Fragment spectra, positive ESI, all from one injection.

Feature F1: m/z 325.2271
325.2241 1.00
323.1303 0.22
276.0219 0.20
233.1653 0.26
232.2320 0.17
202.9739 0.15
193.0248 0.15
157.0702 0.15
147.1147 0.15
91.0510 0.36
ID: Best ion formula, uncertain: C21H29N2O+. Some main peaks are unassigned, so the spectrum may be mixed. Eluted at 5.5 min.

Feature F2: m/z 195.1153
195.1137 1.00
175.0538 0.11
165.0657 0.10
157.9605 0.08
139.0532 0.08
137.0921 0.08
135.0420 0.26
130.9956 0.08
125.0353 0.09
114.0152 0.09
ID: Precursor loses C4H8 to 139.0532. Eluted at 5.6 min.

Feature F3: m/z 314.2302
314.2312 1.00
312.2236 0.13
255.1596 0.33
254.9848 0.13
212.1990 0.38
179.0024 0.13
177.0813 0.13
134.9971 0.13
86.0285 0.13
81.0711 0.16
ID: Best ion formula, uncertain: C17H32NO4+. A better scan would help confirm this. Eluted at 5.9 min.

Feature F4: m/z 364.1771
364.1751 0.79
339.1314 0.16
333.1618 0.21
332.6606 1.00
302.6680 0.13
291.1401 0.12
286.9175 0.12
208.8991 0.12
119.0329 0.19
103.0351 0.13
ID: No confident match or formula. Eluted at 5.9 min.

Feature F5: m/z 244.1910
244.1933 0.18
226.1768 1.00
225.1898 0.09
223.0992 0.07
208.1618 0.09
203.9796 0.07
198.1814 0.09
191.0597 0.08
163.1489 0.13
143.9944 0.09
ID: Best ion formula, uncertain: C13H26NO3+. Eluted at 5.9 min.

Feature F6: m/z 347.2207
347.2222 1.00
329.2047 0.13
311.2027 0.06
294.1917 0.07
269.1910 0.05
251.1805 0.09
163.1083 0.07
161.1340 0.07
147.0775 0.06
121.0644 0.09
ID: Unknown. Eluted at 6.0 min.

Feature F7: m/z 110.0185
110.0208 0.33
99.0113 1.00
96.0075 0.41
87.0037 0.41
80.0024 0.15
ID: Likely magnesium adduct ion: MgC2H7O2Na+. A better scan would help confirm this. Confidence 0.80. Eluted at 6.3 min.

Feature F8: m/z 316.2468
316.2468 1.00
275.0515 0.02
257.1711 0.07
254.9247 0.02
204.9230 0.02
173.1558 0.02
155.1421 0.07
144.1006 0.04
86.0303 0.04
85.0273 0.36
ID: The ion is C17H34NO4+. Likely class: Fatty Acyls. A better scan would help confirm this. Confidence 0.97. Eluted at 6.3 min.
Fragment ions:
  m/z 85.0273 C4H5O2+
  m/z 144.1006 C7H14NO2+
  m/z 155.1421 C10H19O+
  m/z 316.2468 C17H34NO4+ (precursor)

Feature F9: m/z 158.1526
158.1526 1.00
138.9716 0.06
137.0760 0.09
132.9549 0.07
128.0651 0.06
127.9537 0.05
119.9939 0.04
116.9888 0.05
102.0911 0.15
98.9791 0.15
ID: Best ion formula, uncertain: C9H20NO+. A better scan would help confirm this. Eluted at 6.3 min.

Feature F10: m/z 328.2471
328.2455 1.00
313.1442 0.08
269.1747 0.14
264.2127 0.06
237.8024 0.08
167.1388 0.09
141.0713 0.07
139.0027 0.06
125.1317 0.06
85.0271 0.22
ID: The ion is C18H34NO4+. Eluted at 6.3 min.

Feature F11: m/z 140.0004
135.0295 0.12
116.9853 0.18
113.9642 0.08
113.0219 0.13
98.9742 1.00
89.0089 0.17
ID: Likely inorganic or metal-containing ion. Confidence 0.80. Eluted at 6.4 min.

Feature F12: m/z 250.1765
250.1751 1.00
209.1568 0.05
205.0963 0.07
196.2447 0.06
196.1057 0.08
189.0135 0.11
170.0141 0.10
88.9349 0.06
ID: Best ion formula, uncertain: C13H25NNaO2+. Another ion of the same compound would help confirm this. Eluted at 6.4 min.

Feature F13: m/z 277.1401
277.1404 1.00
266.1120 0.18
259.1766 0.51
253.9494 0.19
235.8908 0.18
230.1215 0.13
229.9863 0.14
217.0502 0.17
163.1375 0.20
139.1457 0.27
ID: Best ion formula, uncertain: C14H22NaO4+. Another ion of the same compound would help confirm this. Some main peaks are unassigned, so the spectrum may be mixed. Eluted at 6.5 min.

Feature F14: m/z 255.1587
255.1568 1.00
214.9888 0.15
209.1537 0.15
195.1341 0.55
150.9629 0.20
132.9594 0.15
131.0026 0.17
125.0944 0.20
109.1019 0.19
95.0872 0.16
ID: Best ion formula, uncertain: C14H23O4+. A better scan would help confirm this. Some main peaks are unassigned, so the spectrum may be mixed. Eluted at 6.5 min.

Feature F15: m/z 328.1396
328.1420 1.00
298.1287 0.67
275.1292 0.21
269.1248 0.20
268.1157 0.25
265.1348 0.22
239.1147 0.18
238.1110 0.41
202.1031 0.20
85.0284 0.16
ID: Precursor loses CH2O to 298.1287. Eluted at 6.7 min.

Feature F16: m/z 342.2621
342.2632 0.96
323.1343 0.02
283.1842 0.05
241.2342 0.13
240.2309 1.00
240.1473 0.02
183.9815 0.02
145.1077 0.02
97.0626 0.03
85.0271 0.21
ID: The ion is C19H36NO4+. A better scan would help confirm this. Confidence 0.93. Eluted at 6.7 min.
Fragment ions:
  m/z 85.0271 C4H5O2+
  m/z 240.2309 C15H30NO+
  m/z 342.2632 C19H36NO4+ (precursor)

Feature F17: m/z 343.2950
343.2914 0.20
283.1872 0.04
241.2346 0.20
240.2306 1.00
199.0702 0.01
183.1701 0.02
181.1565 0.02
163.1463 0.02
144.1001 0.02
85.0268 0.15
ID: The ion is C19H39N2O3+. Likely class: Carboxylic acids and derivatives. A better scan would help confirm this. Confidence 0.98. Eluted at 6.7 min.
Fragment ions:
  m/z 240.2306 C15H30NO+
  m/z 343.2914 C19H39N2O3+ (precursor)

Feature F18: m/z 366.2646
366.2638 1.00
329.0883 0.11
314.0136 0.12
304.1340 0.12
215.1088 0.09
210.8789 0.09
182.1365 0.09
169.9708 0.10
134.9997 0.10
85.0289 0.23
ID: Best ion formula, uncertain: C21H36NO4+. A better scan would help confirm this. Eluted at 6.7 min.

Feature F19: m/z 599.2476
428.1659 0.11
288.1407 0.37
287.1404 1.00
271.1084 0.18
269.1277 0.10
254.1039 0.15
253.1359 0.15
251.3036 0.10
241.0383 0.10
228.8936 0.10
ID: Best ion formula, uncertain: C33H35N4O7+. Likely class: Tetrapyrroles and derivatives. Confidence 0.57. Eluted at 7.0 min.
Fragment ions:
  m/z 254.1039 C15H14N2O2+•
  m/z 269.1277 C16H17N2O2+
  m/z 271.1084 C18H13N3+•
  m/z 287.1404 C21H19O+
  m/z 288.1407 C11H20N4O5+•
  m/z 428.1659 C21H24N4O6+•
Structure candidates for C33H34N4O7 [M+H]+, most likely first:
  C=CC1=C(C)C(=Cc2[nH]c(C(=O)c3[nH]c(C=C4NC(=O)C(C)=C4C=C)c(C)c3CCC(=O)O)c(CCC(=O)O)c2C)NC1=O 10%
  none of these 90%

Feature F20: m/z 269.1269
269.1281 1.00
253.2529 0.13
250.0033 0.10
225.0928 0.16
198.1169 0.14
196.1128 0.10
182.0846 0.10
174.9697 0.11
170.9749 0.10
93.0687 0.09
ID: Best ion formula, uncertain: C16H17N2O2+. A better scan would help confirm this. Eluted at 7.0 min.

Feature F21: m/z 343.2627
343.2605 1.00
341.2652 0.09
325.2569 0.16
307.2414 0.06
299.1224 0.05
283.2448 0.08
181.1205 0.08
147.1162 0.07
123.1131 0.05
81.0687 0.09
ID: Best ion formula, uncertain: C23H35O2+. Eluted at 7.3 min.

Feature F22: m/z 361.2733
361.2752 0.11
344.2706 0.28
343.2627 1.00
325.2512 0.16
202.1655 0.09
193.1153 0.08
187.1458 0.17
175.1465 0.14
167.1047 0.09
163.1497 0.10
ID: Likely formula C23H36O3 ([M+H]+, ion C23H37O3+). Confidence 0.78. Eluted at 7.3 min.
Fragment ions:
  m/z 167.1047 C10H15O2+
  m/z 175.1465 C13H19+
  m/z 325.2512 C23H33O+
  m/z 343.2627 C23H35O2+
  m/z 344.2706 C23H36O2+•
  m/z 361.2752 C23H37O3+ (precursor)
Structure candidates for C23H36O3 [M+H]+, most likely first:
  CC(CC(=O)O)C1CCC2C3CC=C4CC(O)CCC4(C)C3CCC12C 15%
  none of these 85%

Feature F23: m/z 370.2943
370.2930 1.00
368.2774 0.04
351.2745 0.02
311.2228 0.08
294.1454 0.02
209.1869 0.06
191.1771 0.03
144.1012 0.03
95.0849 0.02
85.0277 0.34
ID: The ion is C21H40NO4+. A better scan would help confirm this. Confidence 0.97. Eluted at 7.4 min.
Fragment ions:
  m/z 85.0277 C4H5O2+
  m/z 95.0849 C7H11+
  m/z 144.1012 C7H14NO2+
  m/z 370.2930 C21H40NO4+ (precursor)

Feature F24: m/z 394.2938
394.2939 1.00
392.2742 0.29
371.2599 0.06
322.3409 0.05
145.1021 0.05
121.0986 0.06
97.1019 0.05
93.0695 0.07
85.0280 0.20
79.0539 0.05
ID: Best ion formula, uncertain: C23H40NO4+. Eluted at 7.6 min.

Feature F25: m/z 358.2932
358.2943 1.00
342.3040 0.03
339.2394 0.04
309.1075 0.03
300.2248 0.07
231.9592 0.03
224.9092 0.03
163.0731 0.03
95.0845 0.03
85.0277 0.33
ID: Best ion formula, uncertain: C20H40NO4+. A better scan would help confirm this. Confidence 0.75. Eluted at 7.6 min.
Fragment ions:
  m/z 85.0277 C4H5O2+
  m/z 95.0845 C7H11+
  m/z 358.2943 C20H40NO4+ (precursor)

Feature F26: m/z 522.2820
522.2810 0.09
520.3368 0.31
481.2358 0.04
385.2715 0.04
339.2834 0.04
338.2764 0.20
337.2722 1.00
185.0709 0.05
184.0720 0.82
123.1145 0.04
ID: Probably LPS 18:2, C24H44NO9P, as [M+H]+. Confidence 0.88. Eluted at 8.0 min.
Fragment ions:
  m/z 184.0720 C5H15NO4P+
  m/z 337.2722 C21H37O3+
  m/z 522.2810 C24H45NO9P+ (precursor)

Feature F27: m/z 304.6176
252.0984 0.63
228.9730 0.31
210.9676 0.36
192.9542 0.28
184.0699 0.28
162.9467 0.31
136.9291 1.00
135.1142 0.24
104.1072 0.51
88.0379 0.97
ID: No annotation. Eluted at 8.2 min.

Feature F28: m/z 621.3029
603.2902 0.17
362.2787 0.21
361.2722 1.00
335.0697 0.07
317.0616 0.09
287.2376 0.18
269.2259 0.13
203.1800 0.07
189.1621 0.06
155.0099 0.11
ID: Probably LPI 20:4, C29H49O12P, as [M+H]+. Confidence 0.87. Eluted at 8.2 min.
Fragment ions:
  m/z 155.0099 C3H8O5P+
  m/z 189.1621 C14H21+
  m/z 269.2259 C20H29+
  m/z 317.0616 C9H18O10P+
  m/z 361.2722 C23H37O3+
  m/z 362.2787 C23H38O3+•
  m/z 603.2902 C29H48O11P+

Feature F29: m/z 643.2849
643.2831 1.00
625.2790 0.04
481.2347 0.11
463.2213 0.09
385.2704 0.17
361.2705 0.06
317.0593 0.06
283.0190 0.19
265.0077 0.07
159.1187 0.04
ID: Probably LPI 20:4, C29H49O12P, as [M+Na]+. Another ion of the same compound would help confirm this. Confidence 0.81. Eluted at 8.3 min.
Fragment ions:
  m/z 265.0077 C6H11NaO8P+
  m/z 463.2213 C23H37NaO6P+
  m/z 643.2831 C29H49NaO12P+ (precursor)

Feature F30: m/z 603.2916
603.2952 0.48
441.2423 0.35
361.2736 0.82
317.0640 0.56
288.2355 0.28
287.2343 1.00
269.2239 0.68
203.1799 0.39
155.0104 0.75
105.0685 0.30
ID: The ion is C29H48O11P+. Another ion of the same compound would help confirm this. Eluted at 8.3 min.

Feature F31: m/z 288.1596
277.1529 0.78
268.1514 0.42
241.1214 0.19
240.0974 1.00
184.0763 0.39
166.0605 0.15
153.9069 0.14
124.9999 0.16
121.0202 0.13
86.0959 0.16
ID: Unassigned. Eluted at 8.3 min.

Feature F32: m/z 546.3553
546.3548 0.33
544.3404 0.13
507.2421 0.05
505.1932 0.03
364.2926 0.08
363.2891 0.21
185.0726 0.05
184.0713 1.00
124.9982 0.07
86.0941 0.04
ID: Likely formula C28H52NO7P ([M+H]+, ion C28H53NO7P+). A better scan would help confirm this. Confidence 0.72. Eluted at 8.3 min.
Fragment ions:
  m/z 124.9982 C2H6O4P+
  m/z 184.0713 C9H12O4+•
  m/z 546.3548 C28H53NO7P+ (precursor)

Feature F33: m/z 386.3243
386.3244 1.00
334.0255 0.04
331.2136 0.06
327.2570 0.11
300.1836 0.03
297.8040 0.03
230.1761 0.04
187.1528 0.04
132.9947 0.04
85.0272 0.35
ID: The ion is C22H44NO4+. Likely class: Fatty Acyls. A better scan would help confirm this. Confidence 0.96. Eluted at 8.4 min.
Fragment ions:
  m/z 85.0272 C4H5O2+
  m/z 386.3244 C22H44NO4+ (precursor)

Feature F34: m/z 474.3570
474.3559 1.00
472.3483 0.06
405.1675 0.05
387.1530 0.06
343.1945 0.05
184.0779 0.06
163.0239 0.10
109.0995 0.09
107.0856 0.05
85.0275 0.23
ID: Best ion formula, uncertain: C29H48NO4+. Eluted at 8.7 min.

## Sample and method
Organism or sample type: Mus musculus
Acquired on: maXis
Health: autism spectrum disorder model
Dataset: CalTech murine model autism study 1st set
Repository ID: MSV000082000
